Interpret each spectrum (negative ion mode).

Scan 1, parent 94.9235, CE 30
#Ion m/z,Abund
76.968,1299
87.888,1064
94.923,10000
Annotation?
Reads as inorganic or metal-containing ion. A better scan would help confirm this. RT = 14.2 min

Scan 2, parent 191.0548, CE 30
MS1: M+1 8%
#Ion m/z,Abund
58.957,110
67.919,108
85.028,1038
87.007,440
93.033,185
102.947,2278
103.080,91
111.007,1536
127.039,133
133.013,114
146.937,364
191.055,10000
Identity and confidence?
Ion formula C7H11O6-; adduct and structure open. Class: Organooxygen compounds. RT = 13.7 min.
Annotated peaks: m/z 191.055 C7H11O6- precursor; m/z 133.013 C4H5O5- (loss of C3H6O); m/z 127.039 C6H7O3- (loss of CH2O2 + H2O); m/z 111.007 C5H3O3- (loss of C2H8O3); m/z 93.033 C6H5O- (loss of CH6O5); m/z 87.007 C3H3O3-; m/z 85.028 C4H5O2-

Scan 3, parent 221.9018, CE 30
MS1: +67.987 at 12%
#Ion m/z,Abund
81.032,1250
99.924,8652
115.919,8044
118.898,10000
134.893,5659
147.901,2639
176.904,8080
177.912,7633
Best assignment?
Reads as inorganic or metal-containing ion. RT = 14.2 min

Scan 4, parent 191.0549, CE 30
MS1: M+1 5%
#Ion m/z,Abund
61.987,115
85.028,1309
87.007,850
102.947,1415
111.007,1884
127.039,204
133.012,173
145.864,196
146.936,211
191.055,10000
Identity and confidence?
Tentatively Quinic acid, O=C(O)C1(O)CC(O)C(O)C(O)C1 (C7H12O6, [M-H]-). Class: Organooxygen compounds. RT = 13.9 min.
Annotated peaks: m/z 191.055 C7H11O6- precursor; m/z 133.012 C4H5O5- (loss of C3H6O); m/z 127.039 C6H7O3- (loss of CH2O2 + H2O); m/z 111.007 C5H3O3- (loss of C2H8O3); m/z 87.007 C3H3O3-; m/z 85.028 C4H5O2-
Ranked candidates for C7H12O6 [M-H]-: Quinic acid, O=C(O)C1(O)CC(O)C(O)C(O)C1 54%; 2,4,5-trihydroxy-6-methyloxane-2-carboxylic acid, CC1OC(O)(C(=O)O)CC(O)C1O 5%; not listed 41%

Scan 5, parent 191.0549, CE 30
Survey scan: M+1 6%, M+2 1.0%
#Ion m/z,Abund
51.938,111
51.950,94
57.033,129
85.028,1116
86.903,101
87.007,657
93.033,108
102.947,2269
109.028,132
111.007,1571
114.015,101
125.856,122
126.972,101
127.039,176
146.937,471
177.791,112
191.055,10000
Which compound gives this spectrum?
Ion formula C7H11O6-; adduct and structure open. Class: Organooxygen compounds. RT = 13.8 min.
Annotated peaks: m/z 191.055 C7H11O6- precursor; m/z 127.039 C6H7O3- (loss of CH2O2 + H2O); m/z 111.007 C5H3O3- (loss of C2H8O3); m/z 109.028 C6H5O2- (loss of CH6O4); m/z 93.033 C6H5O- (loss of CH6O5); m/z 87.007 C3H3O3-; m/z 85.028 C4H5O2-; m/z 57.033 C3H5O-

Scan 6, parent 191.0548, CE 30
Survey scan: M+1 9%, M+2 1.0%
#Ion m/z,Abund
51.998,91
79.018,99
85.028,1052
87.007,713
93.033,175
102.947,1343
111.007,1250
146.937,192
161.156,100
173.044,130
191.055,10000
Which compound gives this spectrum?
Ion formula C7H11O6-; adduct and structure open. Class: Organooxygen compounds. RT = 13.8 min.
Annotated peaks: m/z 191.055 C7H11O6- precursor; m/z 173.044 C7H9O5- (loss of H2O); m/z 111.007 C5H3O3- (loss of C2H8O3); m/z 93.033 C6H5O- (loss of CH6O5); m/z 87.007 C3H3O3-; m/z 85.028 C4H5O2-; m/z 79.018 C5H3O-

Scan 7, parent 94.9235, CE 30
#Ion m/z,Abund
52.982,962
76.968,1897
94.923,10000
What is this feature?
Reads as inorganic or metal-containing ion. A better scan would help confirm this. RT = 13.8 min

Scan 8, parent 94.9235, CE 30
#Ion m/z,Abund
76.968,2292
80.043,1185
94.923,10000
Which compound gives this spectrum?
Reads as inorganic or metal-containing ion. A better scan would help confirm this. RT = 13.9 min

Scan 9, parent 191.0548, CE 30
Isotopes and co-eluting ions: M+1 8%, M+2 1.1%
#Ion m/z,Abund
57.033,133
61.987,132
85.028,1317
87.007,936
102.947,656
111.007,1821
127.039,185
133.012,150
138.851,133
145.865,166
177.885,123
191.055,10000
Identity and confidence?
Tentatively Quinic acid, O=C(O)C1(O)CC(O)C(O)C(O)C1 (C7H12O6, [M-H]-). Class: Organooxygen compounds. RT = 14.1 min.
Annotated peaks: m/z 191.055 C7H11O6- precursor; m/z 133.012 C4H5O5- (loss of C3H6O); m/z 127.039 C6H7O3- (loss of CH2O2 + H2O); m/z 111.007 C5H3O3- (loss of C2H8O3); m/z 87.007 C3H3O3-; m/z 85.028 C4H5O2-; m/z 57.033 C3H5O-
Ranked candidates for C7H12O6 [M-H]-: Quinic acid, O=C(O)C1(O)CC(O)C(O)C(O)C1 53%; 2,4,5-trihydroxy-6-methyloxane-2-carboxylic acid, CC1OC(O)(C(=O)O)CC(O)C1O 5%; not listed 42%

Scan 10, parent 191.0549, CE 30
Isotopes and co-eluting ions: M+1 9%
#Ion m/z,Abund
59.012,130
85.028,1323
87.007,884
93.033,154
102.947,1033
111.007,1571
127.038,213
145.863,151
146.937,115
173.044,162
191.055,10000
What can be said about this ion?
Likely Quinic acid, O=C(O)C1(O)CC(O)C(O)C(O)C1 (C7H12O6, [M-H]-). Class: Organooxygen compounds. RT = 14.0 min.
Annotated peaks: m/z 191.055 C7H11O6- precursor; m/z 173.044 C7H9O5- (loss of H2O); m/z 127.038 C6H7O3- (loss of CH2O2 + H2O); m/z 111.007 C5H3O3- (loss of C2H8O3); m/z 93.033 C6H5O- (loss of CH6O5); m/z 87.007 C3H3O3-; m/z 85.028 C4H5O2-; m/z 59.012 C2H3O2- acetate or sugar cross-ring ion
Ranked candidates for C7H12O6 [M-H]-: Quinic acid, O=C(O)C1(O)CC(O)C(O)C(O)C1 87%; not listed 13%

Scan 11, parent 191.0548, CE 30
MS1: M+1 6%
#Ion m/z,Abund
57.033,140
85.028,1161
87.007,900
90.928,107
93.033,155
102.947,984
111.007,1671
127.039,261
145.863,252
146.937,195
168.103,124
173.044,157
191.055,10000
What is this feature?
Tentatively Quinic acid, O=C(O)C1(O)CC(O)C(O)C(O)C1 (C7H12O6, [M-H]-). Class: Organooxygen compounds. RT = 14.0 min.
Annotated peaks: m/z 191.055 C7H11O6- precursor; m/z 173.044 C7H9O5- (loss of H2O); m/z 127.039 C6H7O3- (loss of CH2O2 + H2O); m/z 111.007 C5H3O3- (loss of C2H8O3); m/z 93.033 C6H5O- (loss of CH6O5); m/z 87.007 C3H3O3-; m/z 85.028 C4H5O2-; m/z 57.033 C3H5O-
Ranked candidates for C7H12O6 [M-H]-: Quinic acid, O=C(O)C1(O)CC(O)C(O)C(O)C1 54%; 2,4,5-trihydroxy-6-methyloxane-2-carboxylic acid, CC1OC(O)(C(=O)O)CC(O)C1O 5%; not listed 41%

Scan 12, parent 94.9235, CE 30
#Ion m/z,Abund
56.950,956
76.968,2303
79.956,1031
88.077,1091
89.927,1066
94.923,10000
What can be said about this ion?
Reads as inorganic or metal-containing ion. RT = 14.0 min

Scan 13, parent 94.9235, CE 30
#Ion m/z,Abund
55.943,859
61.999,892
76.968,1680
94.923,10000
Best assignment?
Reads as inorganic or metal-containing ion. A better scan would help confirm this. RT = 14.3 min

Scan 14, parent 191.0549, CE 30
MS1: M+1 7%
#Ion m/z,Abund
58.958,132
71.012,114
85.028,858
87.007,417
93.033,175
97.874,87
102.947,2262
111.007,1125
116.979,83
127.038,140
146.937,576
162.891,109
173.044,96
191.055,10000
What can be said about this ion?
Ion formula C7H11O6-; adduct and structure open. RT = 13.5 min

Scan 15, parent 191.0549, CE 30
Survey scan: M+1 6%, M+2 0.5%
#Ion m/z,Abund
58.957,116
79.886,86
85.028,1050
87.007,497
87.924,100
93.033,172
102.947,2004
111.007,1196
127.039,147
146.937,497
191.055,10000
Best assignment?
Ion formula C7H11O6-; adduct and structure open. Class: Organooxygen compounds. RT = 13.7 min.
Annotated peaks: m/z 191.055 C7H11O6- precursor; m/z 127.039 C6H7O3- (loss of CH2O2 + H2O); m/z 111.007 C5H3O3- (loss of C2H8O3); m/z 93.033 C6H5O- (loss of CH6O5); m/z 87.007 C3H3O3-; m/z 85.028 C4H5O2-

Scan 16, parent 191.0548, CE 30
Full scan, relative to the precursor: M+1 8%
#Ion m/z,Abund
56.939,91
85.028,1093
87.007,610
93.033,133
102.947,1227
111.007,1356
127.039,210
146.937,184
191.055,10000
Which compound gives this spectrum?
Tentatively Quinic acid, O=C(O)C1(O)CC(O)C(O)C(O)C1 (C7H12O6, [M-H]-). Class: Organooxygen compounds. RT = 13.9 min.
Annotated peaks: m/z 191.055 C7H11O6- precursor; m/z 127.039 C6H7O3- (loss of CH2O2 + H2O); m/z 111.007 C5H3O3- (loss of C2H8O3); m/z 93.033 C6H5O- (loss of CH6O5); m/z 87.007 C3H3O3-; m/z 85.028 C4H5O2-
Ranked candidates for C7H12O6 [M-H]-: Quinic acid, O=C(O)C1(O)CC(O)C(O)C(O)C1 54%; 2,4,5-trihydroxy-6-methyloxane-2-carboxylic acid, CC1OC(O)(C(=O)O)CC(O)C1O 5%; not listed 41%

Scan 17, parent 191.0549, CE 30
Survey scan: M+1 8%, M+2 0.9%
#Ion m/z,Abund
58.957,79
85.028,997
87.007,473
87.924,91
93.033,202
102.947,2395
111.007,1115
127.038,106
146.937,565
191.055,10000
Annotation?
Ion formula C7H11O6-; adduct and structure open. RT = 13.6 min

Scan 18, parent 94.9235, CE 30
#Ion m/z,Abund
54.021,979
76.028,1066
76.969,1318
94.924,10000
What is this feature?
Reads as inorganic or metal-containing ion. A better scan would help confirm this. RT = 14.2 min

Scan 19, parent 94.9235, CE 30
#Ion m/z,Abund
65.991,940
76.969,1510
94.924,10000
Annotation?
Reads as inorganic or metal-containing ion. A better scan would help confirm this. RT = 14.1 min

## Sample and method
Acquired on: Thermo Q Exactive Plus Orbitrap
Study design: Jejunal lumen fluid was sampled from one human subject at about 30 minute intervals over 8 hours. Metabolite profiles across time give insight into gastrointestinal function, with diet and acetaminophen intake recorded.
Method: HILIC, negative mode
Run type: pooled QC
Run details: material: Jejunum
Study: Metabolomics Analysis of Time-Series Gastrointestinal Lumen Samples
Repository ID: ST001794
